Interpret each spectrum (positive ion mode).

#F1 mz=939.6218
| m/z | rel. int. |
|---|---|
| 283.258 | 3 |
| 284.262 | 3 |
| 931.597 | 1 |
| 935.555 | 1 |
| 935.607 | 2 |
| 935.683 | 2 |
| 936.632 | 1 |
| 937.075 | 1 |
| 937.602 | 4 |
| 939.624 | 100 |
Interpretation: Ion formula probably C46H92NaO17+. This scan alone may not settle the call. Elutes at 435 s.

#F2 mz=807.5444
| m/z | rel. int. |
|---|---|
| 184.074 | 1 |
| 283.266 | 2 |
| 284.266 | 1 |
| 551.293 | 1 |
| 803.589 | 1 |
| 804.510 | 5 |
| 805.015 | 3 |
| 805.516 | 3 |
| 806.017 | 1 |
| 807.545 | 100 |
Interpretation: Ion formula probably C40H80NaO14+. This ion alone may not settle the call. Elutes at 439 s.

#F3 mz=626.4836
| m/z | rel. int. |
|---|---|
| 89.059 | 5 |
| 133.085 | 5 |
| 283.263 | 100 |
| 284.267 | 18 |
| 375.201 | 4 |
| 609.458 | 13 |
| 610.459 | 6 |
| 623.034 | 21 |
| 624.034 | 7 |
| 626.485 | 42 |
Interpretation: Likely CCCCCCCCCCCCCCCC(=O)OCCOCCOCCOCCOCCOCCOCCOCCO or a close isomer (C32H64O10, [M+NH4]+). Likely class: Fatty Acyls. Confidence 0.70. Elutes at 443 s.
Possible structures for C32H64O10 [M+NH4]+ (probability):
CCCCCCCCCCCCCCCC(=O)OCCOCCOCCOCCOCCOCCOCCOCCO 0.70
other 0.30
Annotated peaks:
m/z 89.059 C4H9O2+
m/z 133.085 C6H13O3+
m/z 283.263 C18H35O2+
m/z 626.485 precursor

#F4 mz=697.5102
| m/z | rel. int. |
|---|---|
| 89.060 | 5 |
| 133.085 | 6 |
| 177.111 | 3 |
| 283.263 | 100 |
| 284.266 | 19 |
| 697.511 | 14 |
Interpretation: Tentatively CCCCCCCCCCCCCCCC(=O)OCCOCCOCCOCCOCCOCCOCCOCCOCCOCCO or a related isomer (C36H72O12, [M+H]+). Likely class: Fatty Acyls. Confidence 0.64. Elutes at 441 s.
Possible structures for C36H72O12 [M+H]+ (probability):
CCCCCCCCCCCCCCCC(=O)OCCOCCOCCOCCOCCOCCOCCOCCOCCOCCO 0.64
other 0.36
Annotated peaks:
m/z 89.060 C4H9O2+
m/z 133.085 C6H13O3+
m/z 283.263 C18H35O2+
m/z 697.511 precursor

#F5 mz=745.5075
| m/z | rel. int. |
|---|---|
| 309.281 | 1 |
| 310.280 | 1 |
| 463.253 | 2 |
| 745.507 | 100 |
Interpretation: Ion formula C38H74NaO12+; adduct and structure open. This scan alone may not settle the call. Elutes at 447 s.

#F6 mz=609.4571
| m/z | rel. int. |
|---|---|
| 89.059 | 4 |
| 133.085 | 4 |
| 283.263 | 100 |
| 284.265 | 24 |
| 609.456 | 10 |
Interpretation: Likely CCCCCCCCCCCCCCCC(=O)OCCOCCOCCOCCOCCOCCOCCOCCO or a close isomer (C32H64O10, [M+H]+). Likely class: Fatty Acyls. Confidence 0.73. Elutes at 442 s.
Possible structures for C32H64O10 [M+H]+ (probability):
CCCCCCCCCCCCCCCC(=O)OCCOCCOCCOCCOCCOCCOCCOCCO 0.73
other 0.27
Annotated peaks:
m/z 283.263 C18H35O2+
m/z 609.456 precursor

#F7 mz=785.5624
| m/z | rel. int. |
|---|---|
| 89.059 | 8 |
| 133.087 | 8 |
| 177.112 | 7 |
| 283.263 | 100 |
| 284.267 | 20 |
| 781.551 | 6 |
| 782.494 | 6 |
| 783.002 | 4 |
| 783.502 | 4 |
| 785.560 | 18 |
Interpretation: Tentatively CCCCCCCCCCCCCCCC(=O)OCCOCCOCCOCCOCCOCCOCCOCCOCCOCCOCCOCCO or a related isomer (C40H80O14, [M+H]+). Confidence 0.68. Elutes at 438 s.
Possible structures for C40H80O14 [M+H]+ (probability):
CCCCCCCCCCCCCCCC(=O)OCCOCCOCCOCCOCCOCCOCCOCCOCCOCCOCCOCCO 0.68
other 0.32
Annotated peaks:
m/z 89.059 C4H9O2+
m/z 177.112 C8H17O4+
m/z 283.263 C18H35O2+
m/z 785.560 precursor

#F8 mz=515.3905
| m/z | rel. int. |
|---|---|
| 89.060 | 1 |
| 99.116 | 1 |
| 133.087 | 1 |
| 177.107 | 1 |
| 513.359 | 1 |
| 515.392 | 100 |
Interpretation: Ion formula probably C27H56NaO7+. This scan alone may not settle the call. Elutes at 436 s.

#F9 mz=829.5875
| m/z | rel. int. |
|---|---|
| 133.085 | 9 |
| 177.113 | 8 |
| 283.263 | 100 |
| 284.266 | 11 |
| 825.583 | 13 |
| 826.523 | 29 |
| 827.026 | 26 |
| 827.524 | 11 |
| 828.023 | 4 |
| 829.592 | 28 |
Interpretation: Ion formula probably C42H85O15+. This ion alone may not settle the call. Confidence 0.73. Elutes at 437 s.
Annotated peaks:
m/z 133.085 C6H13O3+
m/z 283.263 C18H35O2+
m/z 829.592 precursor

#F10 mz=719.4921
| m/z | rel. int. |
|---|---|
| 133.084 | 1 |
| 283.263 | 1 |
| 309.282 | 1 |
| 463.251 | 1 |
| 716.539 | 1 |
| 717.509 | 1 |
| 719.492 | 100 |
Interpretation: Tentatively CCCCCCCCCCCCCCCC(=O)OCCOCCOCCOCCOCCOCCOCCOCCOCCOCCO or a related isomer (C36H72O12, [M+Na]+). Confidence 0.56. Elutes at 439 s.
Possible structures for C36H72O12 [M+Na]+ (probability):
CCCCCCCCCCCCCCCC(=O)OCCOCCOCCOCCOCCOCCOCCOCCOCCOCCO 0.56
other 0.44
Annotated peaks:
m/z 283.263 C18H35O2+
m/z 463.251 C20H40NaO10+
m/z 719.492 precursor

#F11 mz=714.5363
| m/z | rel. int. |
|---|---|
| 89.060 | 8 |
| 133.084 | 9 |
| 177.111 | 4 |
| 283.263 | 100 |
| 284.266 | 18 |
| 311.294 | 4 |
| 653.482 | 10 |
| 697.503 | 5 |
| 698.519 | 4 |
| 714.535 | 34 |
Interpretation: Likely CCCCCCCCCCCCCCCC(=O)OCCOCCOCCOCCOCCOCCOCCOCCOCCOCCO or a close isomer (C36H72O12, [M+NH4]+). Likely class: Fatty Acyls. Confidence 0.71. Elutes at 441 s.
Possible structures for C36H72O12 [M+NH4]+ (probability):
CCCCCCCCCCCCCCCC(=O)OCCOCCOCCOCCOCCOCCOCCOCCOCCOCCO 0.71
other 0.29
Annotated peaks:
m/z 89.060 C4H9O2+
m/z 177.111 C8H17O4+
m/z 283.263 C18H35O2+
m/z 311.294 C20H39O2+
m/z 653.482 C34H69O11+ loss of C2H7NO
m/z 714.535 precursor

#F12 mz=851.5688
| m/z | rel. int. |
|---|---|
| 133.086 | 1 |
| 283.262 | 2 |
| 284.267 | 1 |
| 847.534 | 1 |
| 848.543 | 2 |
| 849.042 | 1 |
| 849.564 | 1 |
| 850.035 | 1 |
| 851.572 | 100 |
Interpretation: Ion formula probably C42H84NaO15+. This ion alone may not settle the call. Elutes at 436 s.

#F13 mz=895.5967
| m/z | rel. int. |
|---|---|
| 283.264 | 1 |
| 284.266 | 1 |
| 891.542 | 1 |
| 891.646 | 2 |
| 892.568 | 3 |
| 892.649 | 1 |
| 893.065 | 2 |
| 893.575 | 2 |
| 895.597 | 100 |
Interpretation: Ion formula probably C44H88NaO16+. This ion alone may not settle the call. Elutes at 435 s.

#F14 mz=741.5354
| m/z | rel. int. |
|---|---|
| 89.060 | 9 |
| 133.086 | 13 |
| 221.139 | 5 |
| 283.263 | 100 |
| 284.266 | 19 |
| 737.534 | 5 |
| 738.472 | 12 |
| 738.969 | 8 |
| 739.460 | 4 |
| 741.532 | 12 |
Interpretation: Tentatively CCCCCCCCCCCCCCCC(=O)OCCOCCOCCOCCOCCOCCOCCOCCOCCOCCOCCO or a related isomer (C38H76O13, [M+H]+). Confidence 0.66. Elutes at 440 s.
Possible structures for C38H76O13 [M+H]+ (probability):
CCCCCCCCCCCCCCCC(=O)OCCOCCOCCOCCOCCOCCOCCOCCOCCOCCOCCO 0.66
other 0.34
Annotated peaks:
m/z 89.060 C4H9O2+
m/z 133.086 C6H13O3+
m/z 283.263 C18H35O2+
m/z 741.532 precursor

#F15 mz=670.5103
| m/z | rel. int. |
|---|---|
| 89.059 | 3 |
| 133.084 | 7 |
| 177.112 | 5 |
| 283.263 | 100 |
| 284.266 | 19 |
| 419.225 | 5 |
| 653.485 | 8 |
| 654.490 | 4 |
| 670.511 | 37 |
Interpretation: Ion formula probably C34H72NO11+. This ion alone may not settle the call. Confidence 0.70. Elutes at 442 s.
Annotated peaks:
m/z 177.112 C8H17O4+
m/z 283.263 C18H35O2+
m/z 670.511 precursor
